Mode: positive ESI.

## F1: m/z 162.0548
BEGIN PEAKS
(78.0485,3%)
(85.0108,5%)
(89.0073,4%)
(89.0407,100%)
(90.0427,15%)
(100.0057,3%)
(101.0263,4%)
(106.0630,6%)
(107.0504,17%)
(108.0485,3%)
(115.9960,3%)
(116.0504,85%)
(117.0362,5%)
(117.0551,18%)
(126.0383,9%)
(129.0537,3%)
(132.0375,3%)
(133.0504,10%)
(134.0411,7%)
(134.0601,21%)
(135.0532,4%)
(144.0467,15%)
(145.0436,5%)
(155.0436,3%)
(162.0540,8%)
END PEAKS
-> The ion is C9H8NO2+. This scan alone may not settle the call. Much of the strong signal is not assigned to this ion. Elutes at 2.9 min.

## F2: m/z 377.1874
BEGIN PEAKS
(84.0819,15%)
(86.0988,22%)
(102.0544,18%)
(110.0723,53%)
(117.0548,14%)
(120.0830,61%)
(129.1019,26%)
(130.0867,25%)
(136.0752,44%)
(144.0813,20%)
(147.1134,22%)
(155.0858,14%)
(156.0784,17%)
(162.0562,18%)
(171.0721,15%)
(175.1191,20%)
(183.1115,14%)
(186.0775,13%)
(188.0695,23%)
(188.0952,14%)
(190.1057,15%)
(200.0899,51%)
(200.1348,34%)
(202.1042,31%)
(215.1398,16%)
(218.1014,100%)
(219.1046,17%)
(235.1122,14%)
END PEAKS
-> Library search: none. Formula: undetermined. Low-mass fragments fit 155.0858 C12H11+, 144.0813 C10H10N+, 117.0548 C5H9O3+, 102.0544 C4H8NO2+, 84.0819 C5H10N+. Elutes at 2.9 min.

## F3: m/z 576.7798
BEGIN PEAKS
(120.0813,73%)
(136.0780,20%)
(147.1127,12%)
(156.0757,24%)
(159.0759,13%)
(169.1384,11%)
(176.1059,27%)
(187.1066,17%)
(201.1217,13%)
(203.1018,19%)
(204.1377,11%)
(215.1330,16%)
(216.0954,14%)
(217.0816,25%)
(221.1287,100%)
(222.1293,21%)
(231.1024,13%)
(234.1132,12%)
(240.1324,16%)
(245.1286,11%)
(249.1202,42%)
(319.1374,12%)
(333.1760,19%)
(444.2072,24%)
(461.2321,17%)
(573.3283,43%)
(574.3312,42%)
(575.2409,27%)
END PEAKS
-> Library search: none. Formula: undetermined. Low-mass fragments fit 147.1127 C6H15N2O2+, 120.0813 C8H10N+. Elutes at 2.9 min.

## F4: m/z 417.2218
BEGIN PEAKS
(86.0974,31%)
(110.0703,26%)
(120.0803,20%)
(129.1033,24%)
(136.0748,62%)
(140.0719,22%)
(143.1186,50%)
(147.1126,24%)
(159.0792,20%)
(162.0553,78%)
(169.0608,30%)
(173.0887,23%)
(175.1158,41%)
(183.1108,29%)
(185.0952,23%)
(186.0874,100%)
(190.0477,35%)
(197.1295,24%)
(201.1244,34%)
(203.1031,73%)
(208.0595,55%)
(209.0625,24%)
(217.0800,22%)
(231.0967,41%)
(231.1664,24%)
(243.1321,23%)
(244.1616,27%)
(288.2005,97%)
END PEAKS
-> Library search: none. Formula: undetermined. Low-mass fragments fit 169.0608 C7H9N2O3+, 147.1126 C6H15N2O2+, 143.1186 C7H15N2O+, 140.0719 C7H10NO2+, 129.1033 C6H13N2O+, 120.0803 C8H10N+, 86.0974 C5H12N+. Elutes at 2.9 min.

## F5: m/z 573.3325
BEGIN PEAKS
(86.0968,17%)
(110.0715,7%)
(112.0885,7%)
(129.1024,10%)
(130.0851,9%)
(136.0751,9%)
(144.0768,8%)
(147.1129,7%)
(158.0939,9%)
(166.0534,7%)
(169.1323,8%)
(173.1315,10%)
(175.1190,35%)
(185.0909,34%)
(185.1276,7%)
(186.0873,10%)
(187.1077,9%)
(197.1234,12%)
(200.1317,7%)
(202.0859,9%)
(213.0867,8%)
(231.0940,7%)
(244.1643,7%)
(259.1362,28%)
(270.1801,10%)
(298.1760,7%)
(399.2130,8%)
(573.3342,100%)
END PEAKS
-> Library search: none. Formula: undetermined. Low-mass fragments fit 147.1129 C6H15N2O2+, 86.0968 C5H12N+. Elutes at 3.0 min.

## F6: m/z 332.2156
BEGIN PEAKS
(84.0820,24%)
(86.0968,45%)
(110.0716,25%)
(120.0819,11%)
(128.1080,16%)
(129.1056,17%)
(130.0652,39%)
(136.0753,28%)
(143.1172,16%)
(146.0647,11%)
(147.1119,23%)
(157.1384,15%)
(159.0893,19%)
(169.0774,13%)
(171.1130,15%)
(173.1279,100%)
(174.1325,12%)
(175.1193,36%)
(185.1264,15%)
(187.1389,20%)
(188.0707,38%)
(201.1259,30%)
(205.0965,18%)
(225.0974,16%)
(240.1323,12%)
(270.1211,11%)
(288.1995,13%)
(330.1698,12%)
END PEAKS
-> Ion C15H30N3O5+, likely [M+H]+ of C15H29N3O5; structure open. This scan alone may not settle the call. Elutes at 3.0 min.
Possible structures for C15H29N3O5 [M+H]+ (probability): 0.09 Thr-Val-Leu, CC(C)CC(NC(=O)C(NC(=O)C(N)C(C)O)C(C)C)C(=O)O; 0.05 Thr-Val-Ile, CCC(C)C(NC(=O)C(NC(=O)C(N)C(C)O)C(C)C)C(=O)O; 0.86 something else
Assigned peaks: 84.0820 C5H10N+; 86.0968 C5H12N+; 110.0716 C5H8N3+; 120.0819 C8H10N+; 128.1080 C7H14NO+; 130.0652 C9H8N+; 136.0753 C8H10NO+; 143.1172 C7H15N2O+; 169.0774 C11H9N2+; 171.1130 C8H15N2O2+; 173.1279 C8H17N2O2+; 201.1259 C12H15N3+•

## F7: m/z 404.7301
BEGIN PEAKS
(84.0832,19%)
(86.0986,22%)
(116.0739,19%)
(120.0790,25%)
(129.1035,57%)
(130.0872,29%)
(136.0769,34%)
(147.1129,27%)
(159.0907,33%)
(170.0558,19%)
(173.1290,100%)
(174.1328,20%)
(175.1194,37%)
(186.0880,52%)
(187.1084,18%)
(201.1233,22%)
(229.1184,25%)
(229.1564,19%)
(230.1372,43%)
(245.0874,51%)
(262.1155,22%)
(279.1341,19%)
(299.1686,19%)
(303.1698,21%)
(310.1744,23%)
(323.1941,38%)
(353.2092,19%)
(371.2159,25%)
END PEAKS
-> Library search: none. Formula: undetermined. Low-mass fragments fit 170.0558 C6H8N3O3+, 147.1129 C6H15N2O2+, 136.0769 C8H10NO+, 130.0872 C6H12NO2+, 129.1035 C6H13N2O+. Elutes at 3.0 min.

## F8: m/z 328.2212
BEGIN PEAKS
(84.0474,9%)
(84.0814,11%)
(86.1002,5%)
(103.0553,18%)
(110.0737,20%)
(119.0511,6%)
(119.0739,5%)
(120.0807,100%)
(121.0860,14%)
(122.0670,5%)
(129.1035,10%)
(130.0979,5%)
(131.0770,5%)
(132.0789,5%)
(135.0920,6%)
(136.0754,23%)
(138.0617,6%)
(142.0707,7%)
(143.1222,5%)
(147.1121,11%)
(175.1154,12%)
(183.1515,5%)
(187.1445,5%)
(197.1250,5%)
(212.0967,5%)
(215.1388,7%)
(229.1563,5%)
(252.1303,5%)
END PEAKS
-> Ion C16H30N3O4+, likely [M+H]+ of C16H29N3O4; structure open. This scan alone may not settle the call. Elutes at 3.0 min.
Assigned peaks: 84.0814 C5H10N+; 103.0553 C8H7+; 120.0807 C8H10N+; 129.1035 C6H13N2O+; 130.0979 C5H12N3O+; 135.0920 C8H11N2+; 136.0754 C8H10NO+; 147.1121 C6H15N2O2+; 187.1445 C9H19N2O2+; 215.1388 C10H19N2O3+; 229.1563 C11H21N2O3+ (loss of C5H9NO)

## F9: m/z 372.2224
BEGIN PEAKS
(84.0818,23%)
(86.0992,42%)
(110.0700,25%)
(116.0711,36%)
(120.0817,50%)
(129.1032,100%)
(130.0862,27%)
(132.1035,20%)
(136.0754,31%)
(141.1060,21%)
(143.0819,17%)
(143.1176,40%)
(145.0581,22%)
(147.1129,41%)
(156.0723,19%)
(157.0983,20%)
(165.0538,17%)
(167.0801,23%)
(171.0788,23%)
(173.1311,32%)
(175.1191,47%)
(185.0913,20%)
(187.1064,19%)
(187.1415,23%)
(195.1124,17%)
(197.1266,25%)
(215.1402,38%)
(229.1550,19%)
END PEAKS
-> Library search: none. Formula: undetermined. Low-mass fragments fit 147.1129 C6H15N2O2+, 129.1032 C6H13N2O+, 120.0817 C8H10N+, 116.0711 C5H10NO2+, 84.0818 C5H10N+. Elutes at 3.0 min.

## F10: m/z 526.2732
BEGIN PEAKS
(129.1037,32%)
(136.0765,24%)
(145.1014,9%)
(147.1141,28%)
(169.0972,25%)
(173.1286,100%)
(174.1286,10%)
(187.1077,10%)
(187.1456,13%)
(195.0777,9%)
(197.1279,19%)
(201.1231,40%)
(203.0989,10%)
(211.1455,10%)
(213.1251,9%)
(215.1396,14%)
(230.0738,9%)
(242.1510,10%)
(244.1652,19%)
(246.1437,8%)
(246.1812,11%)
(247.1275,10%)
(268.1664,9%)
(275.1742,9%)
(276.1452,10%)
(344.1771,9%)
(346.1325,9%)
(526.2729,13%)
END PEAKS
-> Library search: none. Formula: undetermined. Low-mass fragments fit 174.1286 C12H16N+, 145.1014 C11H13+, 136.0765 C8H10NO+. Elutes at 3.0 min.

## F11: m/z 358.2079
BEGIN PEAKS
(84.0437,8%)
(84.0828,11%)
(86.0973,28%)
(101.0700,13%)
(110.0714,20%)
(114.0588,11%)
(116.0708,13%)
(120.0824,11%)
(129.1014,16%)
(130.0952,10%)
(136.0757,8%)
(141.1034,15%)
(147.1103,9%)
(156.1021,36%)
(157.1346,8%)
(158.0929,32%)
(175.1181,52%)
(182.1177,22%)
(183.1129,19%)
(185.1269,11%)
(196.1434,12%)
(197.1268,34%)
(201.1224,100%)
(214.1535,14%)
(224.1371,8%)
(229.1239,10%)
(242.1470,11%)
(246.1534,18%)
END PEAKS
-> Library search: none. Formula: undetermined. Low-mass fragments fit 157.1346 C8H17N2O+, 141.1034 C7H13N2O+, 116.0708 C5H10NO2+, 86.0973 C5H12N+. Elutes at 3.0 min.

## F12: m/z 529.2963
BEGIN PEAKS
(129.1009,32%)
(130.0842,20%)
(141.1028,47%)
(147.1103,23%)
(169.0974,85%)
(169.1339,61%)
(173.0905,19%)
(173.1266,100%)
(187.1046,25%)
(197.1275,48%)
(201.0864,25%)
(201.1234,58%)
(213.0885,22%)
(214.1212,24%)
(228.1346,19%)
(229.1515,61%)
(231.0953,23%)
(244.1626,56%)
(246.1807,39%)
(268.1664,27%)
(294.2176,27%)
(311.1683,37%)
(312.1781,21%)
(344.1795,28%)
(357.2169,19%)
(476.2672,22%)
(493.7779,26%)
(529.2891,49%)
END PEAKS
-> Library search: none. Formula: undetermined. Low-mass fragments fit 141.1028 C7H13N2O+. Elutes at 3.0 min.

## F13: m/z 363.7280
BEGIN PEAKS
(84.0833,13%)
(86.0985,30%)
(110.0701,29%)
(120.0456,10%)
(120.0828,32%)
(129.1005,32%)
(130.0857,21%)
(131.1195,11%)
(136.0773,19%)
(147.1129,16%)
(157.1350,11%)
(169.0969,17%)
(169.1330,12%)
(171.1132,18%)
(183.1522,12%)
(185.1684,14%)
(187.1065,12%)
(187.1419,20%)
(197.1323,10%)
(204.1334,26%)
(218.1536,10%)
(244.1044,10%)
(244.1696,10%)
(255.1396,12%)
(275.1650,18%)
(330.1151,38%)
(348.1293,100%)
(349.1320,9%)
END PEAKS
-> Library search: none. Formula: undetermined. Low-mass fragments fit 147.1129 C6H15N2O2+. Elutes at 3.0 min.

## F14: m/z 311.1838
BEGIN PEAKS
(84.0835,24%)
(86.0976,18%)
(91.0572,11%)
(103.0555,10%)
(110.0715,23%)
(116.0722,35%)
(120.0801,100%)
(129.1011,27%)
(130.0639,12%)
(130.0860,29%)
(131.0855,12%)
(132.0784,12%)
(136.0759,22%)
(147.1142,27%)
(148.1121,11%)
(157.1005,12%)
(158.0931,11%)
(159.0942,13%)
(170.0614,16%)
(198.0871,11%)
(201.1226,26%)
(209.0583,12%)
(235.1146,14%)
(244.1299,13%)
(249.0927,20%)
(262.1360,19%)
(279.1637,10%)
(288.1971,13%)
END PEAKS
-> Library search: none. Formula: undetermined. Low-mass fragments fit 148.1121 C10H14N+, 131.0855 C10H11+, 86.0976 C5H12N+. Elutes at 3.0 min.

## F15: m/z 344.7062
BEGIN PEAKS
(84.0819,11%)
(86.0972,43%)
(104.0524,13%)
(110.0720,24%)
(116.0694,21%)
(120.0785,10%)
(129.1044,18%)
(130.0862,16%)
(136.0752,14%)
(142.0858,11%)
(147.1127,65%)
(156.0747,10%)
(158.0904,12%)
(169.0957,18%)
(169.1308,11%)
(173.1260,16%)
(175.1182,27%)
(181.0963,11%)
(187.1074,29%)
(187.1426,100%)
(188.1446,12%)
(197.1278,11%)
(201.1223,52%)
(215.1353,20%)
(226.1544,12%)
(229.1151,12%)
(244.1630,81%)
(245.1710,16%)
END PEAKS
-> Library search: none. Formula: undetermined. Low-mass fragments fit 86.0972 C5H12N+, 84.0819 C5H10N+. Elutes at 3.0 min.

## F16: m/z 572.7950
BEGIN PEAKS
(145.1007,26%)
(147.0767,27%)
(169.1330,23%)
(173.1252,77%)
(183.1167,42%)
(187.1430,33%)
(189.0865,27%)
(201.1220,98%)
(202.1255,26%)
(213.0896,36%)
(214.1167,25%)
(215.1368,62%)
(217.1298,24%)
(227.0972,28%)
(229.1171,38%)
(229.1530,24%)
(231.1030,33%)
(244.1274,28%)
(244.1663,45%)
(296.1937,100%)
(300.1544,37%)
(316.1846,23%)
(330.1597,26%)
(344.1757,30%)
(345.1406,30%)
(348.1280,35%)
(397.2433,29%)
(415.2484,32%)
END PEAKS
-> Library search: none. Formula: undetermined. Low-mass fragments fit 145.1007 C11H13+. Elutes at 3.0 min.

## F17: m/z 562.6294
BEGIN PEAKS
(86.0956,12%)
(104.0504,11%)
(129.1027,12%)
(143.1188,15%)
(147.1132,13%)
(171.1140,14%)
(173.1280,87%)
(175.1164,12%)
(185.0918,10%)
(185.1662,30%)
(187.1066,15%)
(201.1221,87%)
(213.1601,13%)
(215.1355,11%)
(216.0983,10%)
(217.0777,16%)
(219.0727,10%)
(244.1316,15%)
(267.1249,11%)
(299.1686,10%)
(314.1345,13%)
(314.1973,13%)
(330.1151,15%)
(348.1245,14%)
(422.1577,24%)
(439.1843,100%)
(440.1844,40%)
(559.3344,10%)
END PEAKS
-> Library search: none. Formula: undetermined. Low-mass fragments fit 143.1188 C7H15N2O+, 129.1027 C6H13N2O+, 104.0504 C7H6N+, 86.0956 C5H12N+. Elutes at 3.0 min.

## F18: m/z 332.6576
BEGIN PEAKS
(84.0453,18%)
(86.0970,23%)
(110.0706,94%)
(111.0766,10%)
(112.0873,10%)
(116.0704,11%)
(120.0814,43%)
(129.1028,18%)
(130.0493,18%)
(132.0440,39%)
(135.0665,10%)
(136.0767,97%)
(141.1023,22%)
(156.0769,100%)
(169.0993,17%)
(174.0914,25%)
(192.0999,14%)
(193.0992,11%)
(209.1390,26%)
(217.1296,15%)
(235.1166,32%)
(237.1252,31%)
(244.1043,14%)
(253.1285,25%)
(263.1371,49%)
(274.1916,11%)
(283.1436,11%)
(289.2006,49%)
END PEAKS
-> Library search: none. Formula: undetermined. Low-mass fragments fit 130.0493 C5H8NO3+, 129.1028 C6H13N2O+, 120.0814 C8H10N+, 116.0704 C5H10NO2+, 86.0970 C5H12N+, 84.0453 C4H6NO+. Elutes at 3.1 min.

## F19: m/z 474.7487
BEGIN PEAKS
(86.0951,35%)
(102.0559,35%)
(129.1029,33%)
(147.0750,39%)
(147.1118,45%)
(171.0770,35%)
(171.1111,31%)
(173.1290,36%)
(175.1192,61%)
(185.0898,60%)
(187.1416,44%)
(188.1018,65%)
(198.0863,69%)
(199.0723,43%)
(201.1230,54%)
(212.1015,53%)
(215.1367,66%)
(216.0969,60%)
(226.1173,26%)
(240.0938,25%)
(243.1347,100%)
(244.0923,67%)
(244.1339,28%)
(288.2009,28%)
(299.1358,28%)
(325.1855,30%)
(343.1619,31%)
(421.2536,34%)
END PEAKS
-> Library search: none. Formula: undetermined. Low-mass fragments fit 129.1029 C6H13N2O+, 102.0559 C4H8NO2+. Elutes at 3.1 min.

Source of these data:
Sample origin: Mus musculus
Acquired on: maXis 4G
Sample metadata: treatment: glycocholic acid gavage; material: caecum; extract: methanol-water (7:3)
Study: Bile acids gavage experiment
